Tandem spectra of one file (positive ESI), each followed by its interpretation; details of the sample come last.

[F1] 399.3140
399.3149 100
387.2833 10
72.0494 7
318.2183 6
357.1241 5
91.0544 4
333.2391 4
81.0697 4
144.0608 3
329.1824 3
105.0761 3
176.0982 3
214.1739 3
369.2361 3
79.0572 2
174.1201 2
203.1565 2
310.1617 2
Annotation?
By mass alone: 91.0544 C7H7+, 81.0697 C6H9+. No formula scored well. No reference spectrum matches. Eluted at 7.5 min.

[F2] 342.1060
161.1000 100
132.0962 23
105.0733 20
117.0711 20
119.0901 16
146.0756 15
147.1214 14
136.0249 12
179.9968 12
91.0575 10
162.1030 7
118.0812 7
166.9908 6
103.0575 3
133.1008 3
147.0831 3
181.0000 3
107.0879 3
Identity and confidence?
Formula candidates: C15H21ClN3O2S+, score 0.63. If right, neutral C15H20ClN3O2S, [M+H]+. Under C15H21ClN3O2S+: assigned ions: 179.9968 C7H3ClN3O+, 166.9908 C8H4ClO2+, 161.1000 C8H17OS+, 146.0756 C5H12N3S+, 119.0901 C6H15S+, 117.0711 C9H9+, 105.0733 C5H13S+, 91.0575 C4H11S+. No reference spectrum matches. Eluted at 8.2 min.

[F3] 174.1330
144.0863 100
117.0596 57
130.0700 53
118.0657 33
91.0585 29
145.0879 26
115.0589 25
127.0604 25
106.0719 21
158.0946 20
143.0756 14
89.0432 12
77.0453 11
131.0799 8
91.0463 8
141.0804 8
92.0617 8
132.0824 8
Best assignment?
Mass differences fit C3H9N to 115.0589. No formula scored well. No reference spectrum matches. Eluted at 7.6 min.

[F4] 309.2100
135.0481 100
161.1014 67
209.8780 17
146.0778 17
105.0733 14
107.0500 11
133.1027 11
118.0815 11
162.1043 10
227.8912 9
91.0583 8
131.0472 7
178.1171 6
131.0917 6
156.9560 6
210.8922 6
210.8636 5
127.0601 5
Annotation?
By mass alone: 133.1027 C10H13+, 107.0500 C7H7O+. No formula scored well. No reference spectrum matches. Eluted at 7.9 min.

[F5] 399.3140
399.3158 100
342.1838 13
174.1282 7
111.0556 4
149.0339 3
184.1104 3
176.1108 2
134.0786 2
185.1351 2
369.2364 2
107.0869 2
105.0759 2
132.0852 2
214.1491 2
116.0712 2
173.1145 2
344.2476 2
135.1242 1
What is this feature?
By mass alone: 174.1282 C12H16N+, 116.0712 C5H10NO2+, 111.0556 C5H7N2O+, 107.0869 C8H11+. No formula scored well. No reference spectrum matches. Eluted at 7.6 min.

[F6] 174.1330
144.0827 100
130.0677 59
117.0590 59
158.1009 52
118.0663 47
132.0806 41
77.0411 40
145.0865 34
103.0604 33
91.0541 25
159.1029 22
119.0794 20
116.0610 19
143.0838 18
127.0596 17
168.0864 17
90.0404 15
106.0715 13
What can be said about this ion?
Ion formula probably C9H20NS+. This spectrum alone may not be enough to confirm it. Some main peaks are unassigned, so the spectrum may be mixed. Eluted at 7.6 min.

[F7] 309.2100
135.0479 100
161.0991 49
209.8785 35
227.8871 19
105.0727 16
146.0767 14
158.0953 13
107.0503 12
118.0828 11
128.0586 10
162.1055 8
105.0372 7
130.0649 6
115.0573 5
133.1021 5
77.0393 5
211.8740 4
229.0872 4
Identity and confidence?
By mass alone: 133.1021 C10H13+, 107.0503 C7H7O+, 77.0393 C6H5+. No formula scored well. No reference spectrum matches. Eluted at 7.9 min.

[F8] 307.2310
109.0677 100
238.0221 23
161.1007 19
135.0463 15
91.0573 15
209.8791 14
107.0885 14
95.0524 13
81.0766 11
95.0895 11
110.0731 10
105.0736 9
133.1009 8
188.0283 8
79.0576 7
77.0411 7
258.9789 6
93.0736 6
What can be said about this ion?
No formula scored well. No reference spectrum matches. Eluted at 7.7 min.

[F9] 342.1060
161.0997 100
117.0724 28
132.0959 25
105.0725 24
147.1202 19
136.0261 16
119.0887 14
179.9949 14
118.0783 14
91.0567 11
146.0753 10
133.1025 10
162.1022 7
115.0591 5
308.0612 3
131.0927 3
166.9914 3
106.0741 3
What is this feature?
By mass alone: 133.1025 C10H13+. No formula scored well. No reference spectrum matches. Eluted at 8.2 min.

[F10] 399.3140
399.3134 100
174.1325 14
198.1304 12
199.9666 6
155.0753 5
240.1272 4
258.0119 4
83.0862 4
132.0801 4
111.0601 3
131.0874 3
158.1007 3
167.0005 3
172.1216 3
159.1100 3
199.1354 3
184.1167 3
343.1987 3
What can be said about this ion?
By mass alone: 83.0862 C6H11+. No formula scored well. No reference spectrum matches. Eluted at 7.5 min.

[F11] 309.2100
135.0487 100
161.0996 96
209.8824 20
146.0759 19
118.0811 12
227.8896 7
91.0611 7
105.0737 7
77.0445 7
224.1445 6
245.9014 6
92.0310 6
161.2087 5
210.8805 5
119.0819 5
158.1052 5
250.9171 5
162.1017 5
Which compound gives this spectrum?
Ion formula probably C18H29O4+. This spectrum alone may not be enough to confirm it. Some main peaks are unassigned, so the spectrum may be mixed. Eluted at 7.9 min.

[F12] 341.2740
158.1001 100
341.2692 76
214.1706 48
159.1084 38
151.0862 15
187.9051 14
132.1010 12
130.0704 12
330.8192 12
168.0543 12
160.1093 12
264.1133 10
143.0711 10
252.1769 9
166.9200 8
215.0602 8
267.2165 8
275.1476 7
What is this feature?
No formula scored well. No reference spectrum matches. Eluted at 7.7 min.

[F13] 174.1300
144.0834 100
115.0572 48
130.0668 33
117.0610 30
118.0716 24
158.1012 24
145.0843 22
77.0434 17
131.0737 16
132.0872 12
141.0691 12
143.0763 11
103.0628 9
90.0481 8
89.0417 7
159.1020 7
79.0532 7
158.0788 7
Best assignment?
Ion formula probably C12H16N+. Some main peaks are unassigned, so the spectrum may be mixed. Eluted at 8.1 min.

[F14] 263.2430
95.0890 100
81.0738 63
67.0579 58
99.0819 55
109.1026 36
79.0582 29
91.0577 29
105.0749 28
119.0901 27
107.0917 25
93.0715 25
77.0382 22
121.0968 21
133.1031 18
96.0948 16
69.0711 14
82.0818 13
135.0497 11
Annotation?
No formula scored well. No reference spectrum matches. Eluted at 7.9 min.

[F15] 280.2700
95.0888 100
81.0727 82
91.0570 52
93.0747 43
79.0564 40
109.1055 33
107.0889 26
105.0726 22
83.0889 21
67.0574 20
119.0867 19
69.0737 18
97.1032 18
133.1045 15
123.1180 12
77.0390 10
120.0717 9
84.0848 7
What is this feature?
By mass alone: 77.0390 C6H5+. No formula scored well. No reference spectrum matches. Eluted at 8.0 min.

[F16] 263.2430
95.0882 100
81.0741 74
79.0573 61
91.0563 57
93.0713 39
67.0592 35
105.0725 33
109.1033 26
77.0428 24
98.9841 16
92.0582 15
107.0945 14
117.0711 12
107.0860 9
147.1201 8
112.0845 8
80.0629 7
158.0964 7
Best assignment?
No formula scored well. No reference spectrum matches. Eluted at 7.9 min.

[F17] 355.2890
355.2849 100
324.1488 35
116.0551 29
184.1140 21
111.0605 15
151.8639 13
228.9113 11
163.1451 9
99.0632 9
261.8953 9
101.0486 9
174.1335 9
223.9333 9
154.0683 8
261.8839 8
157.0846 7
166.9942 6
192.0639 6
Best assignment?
No formula scored well. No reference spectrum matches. Eluted at 7.7 min.

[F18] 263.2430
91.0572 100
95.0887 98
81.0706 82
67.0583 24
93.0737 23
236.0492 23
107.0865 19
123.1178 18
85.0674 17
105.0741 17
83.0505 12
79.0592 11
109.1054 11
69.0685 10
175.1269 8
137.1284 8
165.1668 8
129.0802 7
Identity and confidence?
No formula scored well. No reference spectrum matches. Eluted at 8.0 min.

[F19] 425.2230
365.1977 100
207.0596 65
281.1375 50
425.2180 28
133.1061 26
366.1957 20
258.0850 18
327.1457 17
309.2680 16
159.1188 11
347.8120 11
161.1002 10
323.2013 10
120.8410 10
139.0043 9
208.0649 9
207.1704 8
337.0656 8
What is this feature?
No formula scored well. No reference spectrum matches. Eluted at 8.1 min.

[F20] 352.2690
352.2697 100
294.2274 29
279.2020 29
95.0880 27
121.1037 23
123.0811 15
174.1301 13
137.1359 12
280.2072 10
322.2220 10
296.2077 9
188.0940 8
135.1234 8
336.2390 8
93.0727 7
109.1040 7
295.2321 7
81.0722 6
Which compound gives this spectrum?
No formula scored well. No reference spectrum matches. Eluted at 7.7 min.

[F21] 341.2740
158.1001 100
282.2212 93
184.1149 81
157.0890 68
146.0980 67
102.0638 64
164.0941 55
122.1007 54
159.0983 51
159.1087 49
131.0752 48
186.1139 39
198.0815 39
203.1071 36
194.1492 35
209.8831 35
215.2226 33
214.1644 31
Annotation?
No formula scored well. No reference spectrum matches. Eluted at 7.7 min.

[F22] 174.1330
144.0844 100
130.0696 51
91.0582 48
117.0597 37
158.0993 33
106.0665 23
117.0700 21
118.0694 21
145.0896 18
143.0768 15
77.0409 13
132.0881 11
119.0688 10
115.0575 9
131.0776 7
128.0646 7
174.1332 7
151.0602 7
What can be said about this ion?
Mass differences fit C4H8 to 118.0694. Formula candidates: C9H20NS+, score 0.36. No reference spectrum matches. Eluted at 7.4 min.

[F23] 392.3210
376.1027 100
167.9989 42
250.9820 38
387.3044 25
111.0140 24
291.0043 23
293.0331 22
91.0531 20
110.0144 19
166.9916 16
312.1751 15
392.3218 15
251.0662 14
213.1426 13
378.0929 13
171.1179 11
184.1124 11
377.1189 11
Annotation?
By mass alone: 171.1179 C13H15+. No formula scored well. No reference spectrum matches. Eluted at 8.0 min.

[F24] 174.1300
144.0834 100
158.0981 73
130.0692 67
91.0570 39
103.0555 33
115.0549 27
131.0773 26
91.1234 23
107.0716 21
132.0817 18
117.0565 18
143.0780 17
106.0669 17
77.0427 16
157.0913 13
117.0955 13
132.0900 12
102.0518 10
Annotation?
Ion formula probably C12H16N+. This scan alone may not settle the call. Some main peaks are unassigned, so the spectrum may be mixed. Eluted at 8.1 min.

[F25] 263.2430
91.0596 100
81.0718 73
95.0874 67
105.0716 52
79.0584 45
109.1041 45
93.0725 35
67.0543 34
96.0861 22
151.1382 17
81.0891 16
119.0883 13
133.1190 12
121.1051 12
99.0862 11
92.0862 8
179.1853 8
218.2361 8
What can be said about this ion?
No formula scored well. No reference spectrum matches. Eluted at 8.0 min.

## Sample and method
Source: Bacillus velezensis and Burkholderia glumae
Mass spectrometer: Xevo G2 Q-Tof
Preparation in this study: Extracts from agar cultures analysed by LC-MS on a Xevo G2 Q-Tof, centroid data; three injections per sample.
Setting: co-culture zone, B. velezensis side
Treatment: co-culture with B. glumae
Title: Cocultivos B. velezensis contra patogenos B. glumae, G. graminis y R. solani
Tags: coculture
